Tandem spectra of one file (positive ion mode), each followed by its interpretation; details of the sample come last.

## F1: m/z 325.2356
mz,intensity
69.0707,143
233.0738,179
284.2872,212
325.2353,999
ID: The ion is C17H34NaO4+. Another ion of the same compound would help confirm this. The spectrum may be mixed. It comes off at 1.6 min. Energy setting: 30.

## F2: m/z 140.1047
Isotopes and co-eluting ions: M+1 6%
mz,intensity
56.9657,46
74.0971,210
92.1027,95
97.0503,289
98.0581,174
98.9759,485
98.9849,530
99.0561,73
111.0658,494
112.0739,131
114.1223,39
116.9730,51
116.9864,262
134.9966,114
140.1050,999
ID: Losses from the precursor: C2H4 to 112.0739, C3H6 to 98.0581, CH4S to 92.1027. By mass alone: 74.0971 C4H12N+. It comes off at 0.5 min. Energy setting: 30.

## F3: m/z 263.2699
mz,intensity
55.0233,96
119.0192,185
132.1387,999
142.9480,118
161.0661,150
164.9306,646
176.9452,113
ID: Best ion formula, uncertain: C14H35N2O2+. This scan alone may not settle the call. Much of the strong signal is not assigned to this ion. The spectrum may be mixed. It comes off at 0.9 min. Energy setting: 30.

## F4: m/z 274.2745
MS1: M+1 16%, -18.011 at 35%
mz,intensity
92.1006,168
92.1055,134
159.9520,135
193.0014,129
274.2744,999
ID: Best ion formula, uncertain: C16H36NO2+. It comes off at 0.7 min. Energy setting: 30.

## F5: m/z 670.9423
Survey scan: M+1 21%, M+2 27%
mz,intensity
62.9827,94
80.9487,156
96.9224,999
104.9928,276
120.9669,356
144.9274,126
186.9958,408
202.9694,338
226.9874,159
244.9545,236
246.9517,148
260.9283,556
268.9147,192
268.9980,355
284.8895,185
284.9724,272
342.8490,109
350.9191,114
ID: Reads as inorganic or metal-containing ion. (p = 0.80). It comes off at 0.3 min. Energy setting: 30.

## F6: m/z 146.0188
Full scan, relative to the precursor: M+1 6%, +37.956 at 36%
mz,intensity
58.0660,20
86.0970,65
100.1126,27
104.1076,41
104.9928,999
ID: Likely salt cluster ion: C4H6NO2Na2+. (p = 0.97). It comes off at 0.3 min. Energy setting: 30.

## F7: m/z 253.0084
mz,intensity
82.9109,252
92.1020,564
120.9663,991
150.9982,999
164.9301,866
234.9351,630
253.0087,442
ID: Ion C5H11NaO8P+, likely [M+Na]+ of C5H11O8P; structure open. Much of the strong signal is not assigned to this ion. The spectrum may be mixed. It comes off at 0.2 min. Energy setting: 30.

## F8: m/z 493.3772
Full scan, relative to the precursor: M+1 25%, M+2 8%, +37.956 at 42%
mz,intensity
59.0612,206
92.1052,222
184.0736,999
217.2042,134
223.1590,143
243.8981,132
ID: By mass alone: 59.0612 C2H7N2+. Formula candidates: C24H53N4O4S+ (score 0.26, explains 72%). It comes off at 1.7 min. Energy setting: 30.

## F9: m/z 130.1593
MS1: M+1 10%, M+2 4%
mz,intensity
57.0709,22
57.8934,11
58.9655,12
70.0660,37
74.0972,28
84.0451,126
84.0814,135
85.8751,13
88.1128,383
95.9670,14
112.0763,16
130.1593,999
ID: The ion is C8H20N+. Likely class: Organonitrogen compounds. This scan alone may not settle the call. (p = 0.98). It comes off at 0.6 min. Energy setting: 30.
Peaks: 57.0709: C4H9+ (C4H11N lost); 74.0972: C4H12N+ (C4H8 lost); 88.1128: C5H14N+ (C3H6 lost); 130.1593: C8H20N+ (precursor)

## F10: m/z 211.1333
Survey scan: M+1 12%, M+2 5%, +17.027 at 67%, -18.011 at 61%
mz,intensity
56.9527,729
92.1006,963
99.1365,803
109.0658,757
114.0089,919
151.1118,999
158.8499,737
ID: Best ion formula, uncertain: C12H19O3+. This scan alone may not settle the call. Much of the strong signal is not assigned to this ion. It comes off at 0.9 min. Energy setting: 30.

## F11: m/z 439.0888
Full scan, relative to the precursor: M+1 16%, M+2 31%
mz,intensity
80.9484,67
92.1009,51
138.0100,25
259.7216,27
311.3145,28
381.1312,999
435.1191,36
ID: Not annotated. It comes off at 0.4 min. Energy setting: 30.

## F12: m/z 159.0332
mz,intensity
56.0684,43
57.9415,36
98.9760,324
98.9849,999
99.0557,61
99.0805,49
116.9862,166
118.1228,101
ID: Reads as inorganic or metal-containing ion. (p = 0.80) The spectrum may be mixed. It comes off at 0.7 min. Energy setting: 30.

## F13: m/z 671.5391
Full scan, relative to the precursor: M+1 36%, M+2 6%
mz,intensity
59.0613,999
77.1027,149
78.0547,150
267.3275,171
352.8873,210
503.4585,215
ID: By mass alone: 78.0547 C2H8NO2+, 59.0613 C2H7N2+. It comes off at 1.6 min. Energy setting: 30.

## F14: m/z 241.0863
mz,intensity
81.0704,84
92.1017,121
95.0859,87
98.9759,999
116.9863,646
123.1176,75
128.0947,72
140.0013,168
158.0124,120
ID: Not annotated. The spectrum may be mixed. It comes off at 1.1 min. Energy setting: 30.

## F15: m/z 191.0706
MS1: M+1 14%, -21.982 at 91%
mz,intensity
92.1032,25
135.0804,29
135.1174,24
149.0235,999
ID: Best ion formula, uncertain: C11H11O3+. (p = 0.61). It comes off at 1.4 min. Energy setting: 30.
Peaks: 149.0235: C8H5O3+ (C3H6 lost)
Structure candidates for C11H12O4 [M+H-H2O]+, most likely first: 2-propoxycarbonylbenzoic acid, CCCOC(=O)c1ccccc1C(=O)O: 0.16; none of these: 0.84

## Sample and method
Sample origin: Homo sapiens
MS platform: Thermo Q Exactive Orbitrap
Method: positive ion mode, C18 reversed phase
Material: melanoma cells
Strain: A375
Extract: methanol
Sample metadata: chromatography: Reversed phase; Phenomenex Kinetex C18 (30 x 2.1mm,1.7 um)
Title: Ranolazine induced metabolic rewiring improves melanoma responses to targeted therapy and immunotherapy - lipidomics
